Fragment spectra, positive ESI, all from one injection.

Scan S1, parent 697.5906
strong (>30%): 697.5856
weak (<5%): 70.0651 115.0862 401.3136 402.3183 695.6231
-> Low-mass fragments fit 115.0862 C5H11N2O+, 70.0651 C4H8N+. Commonly read as 70.0651 (proline immonium), though other structures fit. RT 22.5 min.

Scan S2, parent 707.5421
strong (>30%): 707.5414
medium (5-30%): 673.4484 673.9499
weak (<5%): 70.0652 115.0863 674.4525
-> Low-mass fragments fit 115.0863 C5H11N2O+, 70.0652 C4H8N+. Commonly read as 70.0652 (proline immonium), though other structures fit. RT 23.8 min.

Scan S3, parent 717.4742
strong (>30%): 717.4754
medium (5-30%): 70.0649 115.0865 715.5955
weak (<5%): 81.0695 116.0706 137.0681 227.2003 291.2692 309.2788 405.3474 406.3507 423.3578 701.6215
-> Low-mass fragments fit 116.0706 C5H10NO2+, 115.0865 C5H11N2O+, 81.0695 C6H9+, 70.0649 C4H8N+. Commonly read as 70.0649 (proline immonium), though other structures fit. RT 24.1 min.

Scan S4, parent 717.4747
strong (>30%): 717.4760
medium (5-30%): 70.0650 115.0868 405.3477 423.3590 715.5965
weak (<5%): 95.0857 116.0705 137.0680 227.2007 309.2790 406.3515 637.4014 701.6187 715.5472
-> Low-mass fragments fit 116.0705 C5H10NO2+, 115.0868 C5H11N2O+, 95.0857 C7H11+, 70.0650 C4H8N+. Commonly read as 70.0650 (proline immonium), though other structures fit. RT 24.0 min.

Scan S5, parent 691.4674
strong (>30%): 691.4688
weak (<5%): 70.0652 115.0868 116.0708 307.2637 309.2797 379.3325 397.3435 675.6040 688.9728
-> Low-mass fragments fit 116.0708 C5H10NO2+, 115.0868 C5H11N2O+, 70.0652 C4H8N+. Commonly read as 70.0652 (proline immonium), though other structures fit. RT 24.9 min.

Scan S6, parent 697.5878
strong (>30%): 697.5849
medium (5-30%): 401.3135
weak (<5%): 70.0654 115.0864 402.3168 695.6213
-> Low-mass fragments fit 115.0864 C5H11N2O+, 70.0654 C4H8N+. Commonly read as 70.0654 (proline immonium), though other structures fit. RT 22.5 min.

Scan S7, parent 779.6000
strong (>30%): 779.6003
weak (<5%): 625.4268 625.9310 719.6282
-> Tentative composition C44H84NaO9+. Estimated probability 0.72. RT 24.7 min.
Annotated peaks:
  779.6003: C44H84NaO9+ (precursor)
  625.4268: C33H62NaO9+

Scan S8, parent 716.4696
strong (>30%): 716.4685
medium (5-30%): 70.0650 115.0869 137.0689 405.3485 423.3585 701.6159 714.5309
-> Low-mass fragments fit 115.0869 C5H11N2O+, 70.0650 C4H8N+. Commonly read as 70.0650 (proline immonium), though other structures fit. RT 23.1 min.

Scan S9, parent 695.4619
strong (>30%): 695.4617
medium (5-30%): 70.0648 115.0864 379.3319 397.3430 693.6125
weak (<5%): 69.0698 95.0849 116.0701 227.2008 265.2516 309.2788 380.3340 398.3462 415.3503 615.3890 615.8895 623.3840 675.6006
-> Low-mass fragments fit 116.0701 C5H10NO2+, 115.0864 C5H11N2O+, 70.0648 C4H8N+, 69.0698 C5H9+. Commonly read as 70.0648 (proline immonium), though other structures fit. RT 23.9 min.

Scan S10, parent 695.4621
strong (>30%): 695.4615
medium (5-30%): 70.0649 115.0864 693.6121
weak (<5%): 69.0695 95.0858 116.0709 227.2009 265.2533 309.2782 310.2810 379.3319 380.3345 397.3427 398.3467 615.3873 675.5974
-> Low-mass fragments fit 116.0709 C5H10NO2+, 115.0864 C5H11N2O+, 70.0649 C4H8N+, 69.0695 C5H9+. Commonly read as 70.0649 (proline immonium), though other structures fit. RT 23.9 min.

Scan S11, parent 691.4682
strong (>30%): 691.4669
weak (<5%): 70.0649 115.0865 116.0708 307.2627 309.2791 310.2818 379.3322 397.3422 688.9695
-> Low-mass fragments fit 116.0708 C5H10NO2+, 115.0865 C5H11N2O+, 70.0649 C4H8N+. Commonly read as 70.0649 (proline immonium), though other structures fit. RT 25.0 min.

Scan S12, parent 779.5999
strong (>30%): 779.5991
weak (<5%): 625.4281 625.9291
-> Tentative composition C44H84NaO9+. This scan alone may not settle the call. Estimated probability 0.70. RT 24.7 min.
Annotated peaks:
  779.5991: C44H84NaO9+ (precursor)
  625.4281: C33H62NaO9+

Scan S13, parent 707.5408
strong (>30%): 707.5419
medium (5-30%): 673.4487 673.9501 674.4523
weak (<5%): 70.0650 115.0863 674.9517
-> Low-mass fragments fit 115.0863 C5H11N2O+, 70.0650 C4H8N+. RT 23.9 min.

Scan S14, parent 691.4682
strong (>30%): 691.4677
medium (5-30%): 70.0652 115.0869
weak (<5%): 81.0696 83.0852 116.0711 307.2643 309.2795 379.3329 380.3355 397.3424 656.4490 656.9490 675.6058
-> Low-mass fragments fit 116.0711 C5H10NO2+, 115.0869 C5H11N2O+, 83.0852 C6H11+, 81.0696 C6H9+, 70.0652 C4H8N+. Commonly read as 70.0652 (proline immonium), though other structures fit. RT 24.9 min.

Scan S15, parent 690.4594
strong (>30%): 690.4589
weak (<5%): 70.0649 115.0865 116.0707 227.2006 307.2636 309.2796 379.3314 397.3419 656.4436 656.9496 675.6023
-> Low-mass fragments fit 116.0707 C5H10NO2+, 115.0865 C5H11N2O+, 70.0649 C4H8N+. Commonly read as 70.0649 (proline immonium), though other structures fit. RT 24.0 min.

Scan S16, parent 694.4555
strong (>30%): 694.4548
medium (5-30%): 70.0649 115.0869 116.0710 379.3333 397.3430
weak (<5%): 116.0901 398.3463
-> Low-mass fragments fit 116.0710 C5H10NO2+, 115.0869 C5H11N2O+, 70.0649 C4H8N+. Commonly read as 70.0649 (proline immonium), though other structures fit. RT 23.0 min.

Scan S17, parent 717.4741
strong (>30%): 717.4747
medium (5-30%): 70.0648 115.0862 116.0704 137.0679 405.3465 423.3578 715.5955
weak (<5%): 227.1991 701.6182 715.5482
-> Low-mass fragments fit 116.0704 C5H10NO2+, 115.0862 C5H11N2O+, 70.0648 C4H8N+. Commonly read as 70.0648 (proline immonium), though other structures fit. RT 24.0 min.

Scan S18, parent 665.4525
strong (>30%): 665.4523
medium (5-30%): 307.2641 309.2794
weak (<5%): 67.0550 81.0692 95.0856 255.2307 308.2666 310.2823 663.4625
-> Low-mass fragments fit 95.0856 C7H11+, 81.0692 C6H9+, 67.0550 C5H7+. RT 24.8 min.

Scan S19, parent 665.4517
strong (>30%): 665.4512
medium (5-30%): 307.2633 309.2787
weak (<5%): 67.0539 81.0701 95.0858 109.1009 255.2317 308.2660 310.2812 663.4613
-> Low-mass fragments fit 109.1009 C8H13+, 95.0858 C7H11+, 81.0701 C6H9+, 67.0539 C5H7+. RT 24.8 min.

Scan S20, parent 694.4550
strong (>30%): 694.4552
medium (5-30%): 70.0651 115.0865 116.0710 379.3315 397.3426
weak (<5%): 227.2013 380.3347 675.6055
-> Low-mass fragments fit 116.0710 C5H10NO2+, 115.0865 C5H11N2O+, 70.0651 C4H8N+. Commonly read as 70.0651 (proline immonium), though other structures fit. RT 23.0 min.

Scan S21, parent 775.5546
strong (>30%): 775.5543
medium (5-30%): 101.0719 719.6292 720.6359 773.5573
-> Tentative composition C40H80NaO12+. This ion alone may not settle the call. RT 22.5 min.

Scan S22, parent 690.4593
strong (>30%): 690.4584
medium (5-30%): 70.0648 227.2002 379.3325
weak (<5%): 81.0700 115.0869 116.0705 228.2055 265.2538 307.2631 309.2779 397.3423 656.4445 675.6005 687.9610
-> Low-mass fragments fit 116.0705 C5H10NO2+, 115.0869 C5H11N2O+, 81.0700 C6H9+, 70.0648 C4H8N+. Commonly read as 70.0648 (proline immonium), though other structures fit. RT 24.0 min.

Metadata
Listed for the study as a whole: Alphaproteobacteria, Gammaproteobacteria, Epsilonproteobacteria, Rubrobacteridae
Instrument: maXis
Material: bacterial cells
Extract: acetone extract of biomass
Method: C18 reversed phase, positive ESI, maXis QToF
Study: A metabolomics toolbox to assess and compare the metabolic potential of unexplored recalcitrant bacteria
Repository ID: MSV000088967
